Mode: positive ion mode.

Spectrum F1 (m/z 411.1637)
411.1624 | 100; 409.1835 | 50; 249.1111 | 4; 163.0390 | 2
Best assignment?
Tentative composition C18H28NaO9+. A better scan would help confirm this. tR 3.1 min.

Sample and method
Source given for the study: food metagenome
Acquired on: maXis
Study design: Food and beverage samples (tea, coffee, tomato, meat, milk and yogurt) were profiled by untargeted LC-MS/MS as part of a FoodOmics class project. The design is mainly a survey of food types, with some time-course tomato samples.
Sample: time: Day 5; extract: ethanol; method: C18 reversed-phase UHPLC, maXis Impact, positive mode; material: tomato
Project: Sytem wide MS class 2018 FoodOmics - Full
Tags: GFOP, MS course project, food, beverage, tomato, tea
